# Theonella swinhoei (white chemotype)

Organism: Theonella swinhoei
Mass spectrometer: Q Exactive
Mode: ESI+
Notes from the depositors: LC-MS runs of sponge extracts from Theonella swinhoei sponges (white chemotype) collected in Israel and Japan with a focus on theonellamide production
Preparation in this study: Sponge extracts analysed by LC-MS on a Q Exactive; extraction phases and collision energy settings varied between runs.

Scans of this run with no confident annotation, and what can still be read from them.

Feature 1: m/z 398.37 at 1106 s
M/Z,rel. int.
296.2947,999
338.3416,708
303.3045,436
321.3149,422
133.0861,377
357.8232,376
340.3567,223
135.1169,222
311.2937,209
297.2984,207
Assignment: Low-mass fragments fit 135.1169 C10H15+, 133.0861 C6H13O3+.

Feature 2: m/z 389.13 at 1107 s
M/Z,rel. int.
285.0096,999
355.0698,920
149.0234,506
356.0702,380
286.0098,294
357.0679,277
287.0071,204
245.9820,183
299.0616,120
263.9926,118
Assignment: Likely siloxane background ion.

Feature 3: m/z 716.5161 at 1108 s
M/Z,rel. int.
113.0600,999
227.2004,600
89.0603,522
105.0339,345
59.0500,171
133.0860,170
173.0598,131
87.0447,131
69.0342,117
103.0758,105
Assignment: Low-mass fragments fit 113.0600 C6H9O2+, 103.0758 C5H11O2+, 89.0603 C4H9O2+, 87.0447 C4H7O2+, 69.0342 C4H5O+, 59.0500 C3H7O+.

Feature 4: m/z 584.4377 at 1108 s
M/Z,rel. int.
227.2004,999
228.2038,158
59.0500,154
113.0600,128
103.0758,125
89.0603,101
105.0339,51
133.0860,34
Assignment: Low-mass fragments fit 113.0600 C6H9O2+, 103.0758 C5H11O2+, 89.0603 C4H9O2+, 59.0500 C3H7O+.

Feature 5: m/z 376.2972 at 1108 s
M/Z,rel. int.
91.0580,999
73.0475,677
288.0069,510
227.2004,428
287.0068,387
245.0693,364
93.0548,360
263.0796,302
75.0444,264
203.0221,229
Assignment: Low-mass fragments fit 93.0548 C3H9O3+, 75.0444 C3H7O2+.

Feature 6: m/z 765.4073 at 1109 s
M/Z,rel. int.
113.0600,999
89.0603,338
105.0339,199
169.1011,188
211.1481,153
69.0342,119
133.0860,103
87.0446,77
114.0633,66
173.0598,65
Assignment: Low-mass fragments fit 113.0600 C6H9O2+, 89.0603 C4H9O2+, 87.0446 C4H7O2+, 69.0342 C4H5O+.

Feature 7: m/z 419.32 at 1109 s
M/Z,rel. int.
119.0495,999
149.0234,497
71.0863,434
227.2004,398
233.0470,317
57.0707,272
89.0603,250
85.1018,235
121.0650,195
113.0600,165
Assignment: Low-mass fragments fit 121.0650 C8H9O+, 113.0600 C6H9O2+, 89.0603 C4H9O2+, 85.1018 C6H13+, 71.0863 C5H11+, 57.0707 C4H9+.

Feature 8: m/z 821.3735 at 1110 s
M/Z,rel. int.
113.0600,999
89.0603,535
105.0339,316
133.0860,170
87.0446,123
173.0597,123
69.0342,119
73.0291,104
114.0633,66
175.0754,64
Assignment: Low-mass fragments fit 113.0600 C6H9O2+, 89.0603 C4H9O2+, 87.0446 C4H7O2+, 73.0291 C3H5O2+, 69.0342 C4H5O+.

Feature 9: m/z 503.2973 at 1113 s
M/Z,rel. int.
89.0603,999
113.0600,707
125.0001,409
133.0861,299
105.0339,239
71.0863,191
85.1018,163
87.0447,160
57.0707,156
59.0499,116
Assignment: Low-mass fragments fit 113.0600 C6H9O2+, 89.0603 C4H9O2+, 87.0447 C4H7O2+, 85.1018 C6H13+, 71.0863 C5H11+, 59.0499 C3H7O+, 57.0707 C4H9+.

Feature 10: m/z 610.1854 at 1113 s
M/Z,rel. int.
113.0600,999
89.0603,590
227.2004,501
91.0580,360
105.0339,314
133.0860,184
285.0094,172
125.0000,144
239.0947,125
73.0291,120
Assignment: Low-mass fragments fit 113.0600 C6H9O2+, 89.0603 C4H9O2+, 73.0291 C3H5O2+.

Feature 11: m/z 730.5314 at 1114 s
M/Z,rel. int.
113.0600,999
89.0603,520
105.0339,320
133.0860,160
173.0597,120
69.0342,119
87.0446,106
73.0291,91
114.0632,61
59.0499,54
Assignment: Low-mass fragments fit 113.0600 C6H9O2+, 89.0603 C4H9O2+, 87.0446 C4H7O2+, 73.0291 C3H5O2+, 69.0342 C4H5O+, 59.0499 C3H7O+.

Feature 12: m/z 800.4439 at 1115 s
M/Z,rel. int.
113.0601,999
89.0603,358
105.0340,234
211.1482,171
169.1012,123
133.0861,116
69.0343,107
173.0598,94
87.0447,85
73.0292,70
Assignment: Low-mass fragments fit 169.1012 C13H13+, 133.0861 C6H13O3+, 113.0601 C6H9O2+, 89.0603 C4H9O2+, 87.0447 C4H7O2+, 73.0292 C3H5O2+, 69.0343 C4H5O+.

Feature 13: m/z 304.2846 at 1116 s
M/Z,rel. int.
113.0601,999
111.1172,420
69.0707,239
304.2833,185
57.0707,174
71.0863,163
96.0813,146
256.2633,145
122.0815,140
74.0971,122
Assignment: Low-mass fragments fit 122.0815 C4H12NO3+, 96.0813 C6H10N+, 74.0971 C4H12N+, 71.0863 C5H11+, 69.0707 C5H9+.

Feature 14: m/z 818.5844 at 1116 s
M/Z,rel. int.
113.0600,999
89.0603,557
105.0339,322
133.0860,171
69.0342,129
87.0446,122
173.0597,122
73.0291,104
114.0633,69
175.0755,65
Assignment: Low-mass fragments fit 113.0600 C6H9O2+, 89.0603 C4H9O2+, 87.0446 C4H7O2+, 73.0291 C3H5O2+, 69.0342 C4H5O+.

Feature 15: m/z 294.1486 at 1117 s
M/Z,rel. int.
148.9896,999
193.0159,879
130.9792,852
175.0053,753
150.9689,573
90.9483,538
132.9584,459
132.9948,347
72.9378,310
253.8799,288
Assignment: No annotation.

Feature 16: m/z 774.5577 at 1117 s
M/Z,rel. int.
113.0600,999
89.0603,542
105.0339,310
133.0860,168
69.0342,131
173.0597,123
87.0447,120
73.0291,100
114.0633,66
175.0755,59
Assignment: Low-mass fragments fit 113.0600 C6H9O2+, 89.0603 C4H9O2+, 87.0447 C4H7O2+, 73.0291 C3H5O2+, 69.0342 C4H5O+.

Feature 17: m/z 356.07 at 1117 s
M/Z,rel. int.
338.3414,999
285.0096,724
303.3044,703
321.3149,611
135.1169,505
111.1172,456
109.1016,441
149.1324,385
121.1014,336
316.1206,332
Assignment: Low-mass fragments fit 135.1169 C10H15+, 121.1014 C9H13+, 111.1172 C8H15+, 109.1016 C8H13+.

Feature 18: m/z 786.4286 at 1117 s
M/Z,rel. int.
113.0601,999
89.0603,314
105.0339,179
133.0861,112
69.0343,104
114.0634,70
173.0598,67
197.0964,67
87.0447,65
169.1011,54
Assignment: Low-mass fragments fit 133.0861 C6H13O3+, 113.0601 C6H9O2+, 89.0603 C4H9O2+, 87.0447 C4H7O2+, 69.0343 C4H5O+.

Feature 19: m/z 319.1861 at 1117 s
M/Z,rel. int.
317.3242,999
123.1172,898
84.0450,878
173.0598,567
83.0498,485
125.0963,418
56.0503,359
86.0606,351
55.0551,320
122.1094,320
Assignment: Low-mass fragments fit 125.0963 C8H13O+, 123.1172 C9H15+, 86.0606 C4H8NO+, 84.0450 C4H6NO+, 83.0498 C5H7O+.

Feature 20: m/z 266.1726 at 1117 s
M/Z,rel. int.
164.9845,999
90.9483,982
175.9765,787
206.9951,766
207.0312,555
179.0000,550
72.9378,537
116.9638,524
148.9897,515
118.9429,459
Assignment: Not annotated.

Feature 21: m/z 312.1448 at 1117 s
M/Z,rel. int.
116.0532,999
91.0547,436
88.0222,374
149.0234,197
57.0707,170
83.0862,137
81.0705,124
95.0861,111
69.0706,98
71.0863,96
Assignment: Low-mass fragments fit 95.0861 C7H11+, 91.0547 C7H7+, 83.0862 C6H11+, 81.0705 C6H9+, 71.0863 C5H11+, 69.0706 C5H9+, 57.0707 C4H9+.

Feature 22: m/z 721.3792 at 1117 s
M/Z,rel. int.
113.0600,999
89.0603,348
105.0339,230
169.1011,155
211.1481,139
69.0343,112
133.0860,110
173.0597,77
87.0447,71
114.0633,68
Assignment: Low-mass fragments fit 113.0600 C6H9O2+, 89.0603 C4H9O2+, 87.0447 C4H7O2+, 69.0343 C4H5O+.

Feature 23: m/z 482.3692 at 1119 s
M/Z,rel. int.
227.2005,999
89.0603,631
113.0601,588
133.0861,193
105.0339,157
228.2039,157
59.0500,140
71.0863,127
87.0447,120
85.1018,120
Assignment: Low-mass fragments fit 133.0861 C6H13O3+, 113.0601 C6H9O2+, 89.0603 C4H9O2+, 87.0447 C4H7O2+, 85.1018 C6H13+, 71.0863 C5H11+, 59.0500 C3H7O+.

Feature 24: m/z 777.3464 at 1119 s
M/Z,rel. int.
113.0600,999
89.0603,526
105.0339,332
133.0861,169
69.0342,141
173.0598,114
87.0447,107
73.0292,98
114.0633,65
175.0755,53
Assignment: Low-mass fragments fit 113.0600 C6H9O2+, 89.0603 C4H9O2+, 87.0447 C4H7O2+, 73.0292 C3H5O2+, 69.0342 C4H5O+.

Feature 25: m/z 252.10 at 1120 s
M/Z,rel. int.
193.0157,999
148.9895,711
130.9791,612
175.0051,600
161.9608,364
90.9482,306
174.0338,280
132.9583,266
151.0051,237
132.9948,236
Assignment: Reads as iron adduct ion (FeC7H22N3O3+).

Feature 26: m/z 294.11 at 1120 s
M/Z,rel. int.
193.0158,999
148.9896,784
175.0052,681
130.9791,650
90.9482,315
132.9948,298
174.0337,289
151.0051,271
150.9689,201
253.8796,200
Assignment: Reads as iron adduct ion (FeC9H24N3O4+).

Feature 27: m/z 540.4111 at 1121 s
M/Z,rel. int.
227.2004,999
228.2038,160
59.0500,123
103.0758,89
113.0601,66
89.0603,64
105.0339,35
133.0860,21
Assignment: Low-mass fragments fit 113.0601 C6H9O2+, 103.0758 C5H11O2+, 89.0603 C4H9O2+, 59.0500 C3H7O+.

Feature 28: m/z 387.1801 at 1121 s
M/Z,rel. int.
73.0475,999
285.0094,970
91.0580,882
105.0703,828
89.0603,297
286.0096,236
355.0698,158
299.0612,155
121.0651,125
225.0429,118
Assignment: Low-mass fragments fit 121.0651 C8H9O+, 105.0703 C8H9+, 89.0603 C4H9O2+.

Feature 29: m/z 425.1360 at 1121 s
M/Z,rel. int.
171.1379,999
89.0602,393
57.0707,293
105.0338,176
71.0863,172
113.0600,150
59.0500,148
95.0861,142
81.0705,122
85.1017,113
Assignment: Low-mass fragments fit 113.0600 C6H9O2+, 95.0861 C7H11+, 89.0602 C4H9O2+, 85.1017 C6H13+, 81.0705 C6H9+, 71.0863 C5H11+, 59.0500 C3H7O+, 57.0707 C4H9+.

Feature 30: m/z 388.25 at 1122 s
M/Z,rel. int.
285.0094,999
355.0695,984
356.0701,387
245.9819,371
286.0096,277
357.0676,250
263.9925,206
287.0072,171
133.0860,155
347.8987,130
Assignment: Likely siloxane background ion.
